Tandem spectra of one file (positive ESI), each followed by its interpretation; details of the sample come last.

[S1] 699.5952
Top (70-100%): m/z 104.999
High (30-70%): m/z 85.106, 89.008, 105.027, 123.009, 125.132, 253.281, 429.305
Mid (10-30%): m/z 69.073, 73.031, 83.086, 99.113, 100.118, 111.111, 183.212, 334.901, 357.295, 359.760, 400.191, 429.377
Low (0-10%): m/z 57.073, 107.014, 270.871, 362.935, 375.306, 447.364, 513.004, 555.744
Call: Not annotated. RT = 510 s

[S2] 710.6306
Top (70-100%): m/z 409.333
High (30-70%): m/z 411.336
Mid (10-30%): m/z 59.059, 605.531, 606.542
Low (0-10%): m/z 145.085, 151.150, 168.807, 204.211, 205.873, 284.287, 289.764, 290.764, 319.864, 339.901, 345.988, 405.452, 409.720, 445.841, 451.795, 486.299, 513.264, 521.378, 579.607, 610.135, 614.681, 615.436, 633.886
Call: Tentative composition C43H84NO6+. RT = 523 s

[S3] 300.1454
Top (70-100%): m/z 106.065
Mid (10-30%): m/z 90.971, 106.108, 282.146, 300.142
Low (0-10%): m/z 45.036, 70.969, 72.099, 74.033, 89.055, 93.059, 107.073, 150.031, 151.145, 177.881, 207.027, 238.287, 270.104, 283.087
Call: Formula candidates: C14H22NO6+, score 0.09. RT = 533 s

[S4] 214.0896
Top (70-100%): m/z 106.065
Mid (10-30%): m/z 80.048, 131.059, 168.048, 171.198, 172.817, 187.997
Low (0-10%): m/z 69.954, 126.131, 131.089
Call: Formula candidates: C10H16NO2S+, score 0.19. Neutral losses: C2H6O to 168.048. RT = 537 s

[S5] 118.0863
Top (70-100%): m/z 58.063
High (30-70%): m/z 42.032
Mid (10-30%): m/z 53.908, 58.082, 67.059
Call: Ion formula C5H12NO2+; adduct and structure open. A better scan would help confirm this. Much of the strong signal is not assigned to this ion. RT = 543 s

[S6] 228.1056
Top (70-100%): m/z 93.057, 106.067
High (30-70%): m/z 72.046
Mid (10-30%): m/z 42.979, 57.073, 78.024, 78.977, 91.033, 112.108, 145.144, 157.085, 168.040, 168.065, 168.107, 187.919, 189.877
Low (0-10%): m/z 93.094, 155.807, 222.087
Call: Tentative composition C11H18NO2S+. The call may need more than this one scan. RT = 547 s

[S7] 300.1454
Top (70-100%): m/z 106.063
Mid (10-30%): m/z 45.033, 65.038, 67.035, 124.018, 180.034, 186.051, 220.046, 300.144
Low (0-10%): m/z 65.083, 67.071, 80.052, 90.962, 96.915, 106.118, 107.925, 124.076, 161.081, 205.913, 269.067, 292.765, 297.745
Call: Formula candidates: C14H22NO6+, score 0.14. RT = 548 s

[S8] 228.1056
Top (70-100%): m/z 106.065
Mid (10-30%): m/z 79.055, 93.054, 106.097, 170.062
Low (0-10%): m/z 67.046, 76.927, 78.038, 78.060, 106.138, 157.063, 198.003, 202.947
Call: Formula candidates: C11H18NO2S+, score 0.14. RT = 556 s

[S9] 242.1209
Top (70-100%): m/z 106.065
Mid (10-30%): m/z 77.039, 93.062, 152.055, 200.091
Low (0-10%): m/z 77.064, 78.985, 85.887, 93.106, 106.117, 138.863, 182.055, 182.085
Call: Formula candidates: C12H20NO2S+, score 0.21. RT = 564 s

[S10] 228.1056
Top (70-100%): m/z 106.066 [C7H8N+]
Mid (10-30%): m/z 92.048, 93.061, 150.039
Low (0-10%): m/z 44.979 [CHS+], 44.995, 51.029, 56.055, 66.051, 76.954, 79.066, 106.136, 141.126, 172.884, 186.064, 191.172
Call: Tentative composition C11H18NO2S+. The call may need more than this one scan. Confidence 0.79. RT = 573 s

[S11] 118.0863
Top (70-100%): m/z 58.066 [C3H8N+]
High (30-70%): m/z 42.033 [C2H4N+]
Mid (10-30%): m/z 40.018 [C2H2N+]
Low (0-10%): m/z 50.976, 66.055, 109.104
Call: Tentative composition C5H12NO2+. Confidence 0.74. RT = 578 s

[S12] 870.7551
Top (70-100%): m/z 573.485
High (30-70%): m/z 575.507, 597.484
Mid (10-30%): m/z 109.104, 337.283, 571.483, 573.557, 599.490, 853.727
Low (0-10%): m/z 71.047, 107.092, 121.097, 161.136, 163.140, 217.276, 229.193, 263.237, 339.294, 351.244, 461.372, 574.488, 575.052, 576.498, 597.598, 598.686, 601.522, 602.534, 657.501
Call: Tentative composition C55H100NO6+. RT = 595 s

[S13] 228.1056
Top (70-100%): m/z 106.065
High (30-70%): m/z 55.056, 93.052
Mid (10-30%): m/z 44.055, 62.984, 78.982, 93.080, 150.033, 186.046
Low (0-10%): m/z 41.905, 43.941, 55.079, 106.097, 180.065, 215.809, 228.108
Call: Not annotated. RT = 597 s

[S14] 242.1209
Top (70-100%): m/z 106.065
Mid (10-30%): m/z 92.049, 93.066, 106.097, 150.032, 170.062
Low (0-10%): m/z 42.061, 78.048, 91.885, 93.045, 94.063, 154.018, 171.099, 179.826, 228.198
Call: Unassigned. RT = 621 s

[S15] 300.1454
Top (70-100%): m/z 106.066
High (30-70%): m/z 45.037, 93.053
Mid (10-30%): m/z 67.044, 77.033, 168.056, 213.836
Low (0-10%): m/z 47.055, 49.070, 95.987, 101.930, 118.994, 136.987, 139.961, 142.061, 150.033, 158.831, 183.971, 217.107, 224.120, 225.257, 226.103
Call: No confident match or formula. RT = 625 s

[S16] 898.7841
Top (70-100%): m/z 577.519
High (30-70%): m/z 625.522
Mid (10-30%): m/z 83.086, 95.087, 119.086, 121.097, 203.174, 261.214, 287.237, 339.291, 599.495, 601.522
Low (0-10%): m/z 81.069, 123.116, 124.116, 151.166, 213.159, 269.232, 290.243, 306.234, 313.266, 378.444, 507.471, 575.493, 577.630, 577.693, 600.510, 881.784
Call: Not annotated. RT = 628 s

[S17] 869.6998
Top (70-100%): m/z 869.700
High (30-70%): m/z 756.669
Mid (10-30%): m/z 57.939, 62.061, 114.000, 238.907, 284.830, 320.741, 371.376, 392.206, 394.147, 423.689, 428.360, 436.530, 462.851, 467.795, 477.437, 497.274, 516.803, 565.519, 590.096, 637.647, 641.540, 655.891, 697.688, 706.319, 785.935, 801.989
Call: Tentative composition C53H98KO6+. Another ion of the same compound would help confirm this. Much of the strong signal is not assigned to this ion. RT = 642 s

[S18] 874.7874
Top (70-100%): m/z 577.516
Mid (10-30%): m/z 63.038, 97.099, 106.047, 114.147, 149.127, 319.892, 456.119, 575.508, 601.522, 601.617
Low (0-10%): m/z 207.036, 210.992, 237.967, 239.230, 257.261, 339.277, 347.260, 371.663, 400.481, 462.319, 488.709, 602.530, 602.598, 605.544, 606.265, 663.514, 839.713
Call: Ion formula C55H104NO6+; adduct and structure open. RT = 651 s

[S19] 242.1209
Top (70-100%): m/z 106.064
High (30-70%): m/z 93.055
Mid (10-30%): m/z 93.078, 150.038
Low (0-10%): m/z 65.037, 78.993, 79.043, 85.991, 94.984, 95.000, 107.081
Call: Unassigned. RT = 651 s

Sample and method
Preparation in this study: Lateral prostate snap-frozen, extracted with acetonitrile:isopropanol:water (3:3:2), dried, resuspended in 50% acetonitrile; Q-TOF LC-MS/MS positive mode.
Method: Q-TOF LC-MS/MS positive mode
Run type: pooled QC
Project: Metabolomics Workbench ST000331 - GNPS - Effects of Zinc on GI tract metabolites (Part 2: Prostate)
